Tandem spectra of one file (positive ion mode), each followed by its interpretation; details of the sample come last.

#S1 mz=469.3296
strong (>30%): 81.070 [C6H9+] 93.070 [C7H9+] 105.070 [C8H9+] 107.085 [C8H11+] 109.065 [C7H9O+] 109.101 [C8H13+] 123.116 [C9H15+] 127.111 [C8H15O+] 135.080 [C9H11O+] 177.091 [C11H13O2+] 259.169 [C17H23O2+] 275.091 451.319 [C30H43O3+ (loss of H2O)] 469.329 [C30H45O4+ (precursor)]
-> The ion is C30H45O4+. (p = 0.98). tR 254 s.

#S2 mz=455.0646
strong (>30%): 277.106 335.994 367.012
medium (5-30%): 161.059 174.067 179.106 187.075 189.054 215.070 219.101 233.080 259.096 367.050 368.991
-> Ranked ion formulas (unconfirmed): C19H21O9P2+ (score 0.15, explains 95%); C21H21Cl2O7+ (score 0.08, explains 95%). tR 314 s.

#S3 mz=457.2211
strong (>30%): 119.085 [C9H11+] 293.101 [C15H17O6+] 439.283 457.222 [C26H33O7+ (precursor)]
medium (5-30%): 107.085 [C8H11+] 109.101 [C8H13+] 135.080 [C9H11O+] 161.059 [C10H9O2+] 189.054 [C11H9O3+] 190.062 [C11H10O3+•] 234.088 [C13H14O4+•] 235.095 [C13H15O4+] 284.176 [C19H24O2+•] 369.009
-> Tentative composition C26H33O7+. (p = 0.78). tR 346 s.

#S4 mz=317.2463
strong (>30%): 255.210 [C19H27+ (loss of C2H6O2)] 281.225 [C21H29+ (loss of 2 H2O)] 299.236 [C21H31O+ (loss of H2O)] 317.246 [C21H33O2+ (precursor)]
medium (5-30%): 95.084 173.132 [C13H17+] 187.148 [C14H19+] 199.147 [C15H19+] 201.163 [C15H21+] 211.148 213.163 [C16H21+] 225.163 272.080 300.240
-> Ion C21H33O2+, likely [M+H]+ of C21H32O2; structure open. (p = 0.73). tR 450 s.
Structure candidates for C21H32O2 [M+H]+, most likely first: 5beta-pregnan-3,20-dione, CC(=O)C1CCC2C3CCC4CC(=O)CCC4(C)C3CCC12C 0.16; CC12CCC(O)CC1=CCC1C2CCC2(C)C(CC=O)CCC12 0.04; something else 0.80

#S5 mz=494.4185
strong (>30%): 69.070 [C5H9+] 81.070 [C6H9+] 95.085 [C7H11+] 107.085 [C8H11+] 109.101 [C8H13+] 121.101 125.096 [C8H13O+] 127.111 [C8H15O+] 135.116 [C10H15+] 369.239
medium (5-30%): 71.049 [C4H7O+] 147.116 [C11H15+] 149.132 [C11H17+] 155.106 [C9H15O2+]
-> Ion C30H56NO4+, likely [M+NH4]+ of C30H52O4; structure open. (p = 0.96). tR 490 s.

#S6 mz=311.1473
strong (>30%): 109.028 [C6H5O2+]
medium (5-30%): 57.070 [C4H9+] 69.033 [C4H5O+] 69.070 [C5H9+] 71.085 [C5H11+] 81.033 [C5H5O+] 81.070 [C6H9+] 83.085 [C6H11+] 95.085 [C7H11+] 99.080 [C6H11O+] 270.278 293.212
weak (<5%): 67.054 [C5H7+] 109.101 [C8H13+]
-> Tentative composition C16H23O6+. This spectrum alone may not be enough to confirm it. (p = 0.52). tR 504 s.

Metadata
Sample origin: Alternaria
Acquired on: Q Exactive
Sample: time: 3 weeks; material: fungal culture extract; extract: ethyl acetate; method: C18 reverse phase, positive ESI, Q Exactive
Title: Chemical and Genetic Fungal Diversity
Keywords: LCMS, ALTERNARIA
Accession: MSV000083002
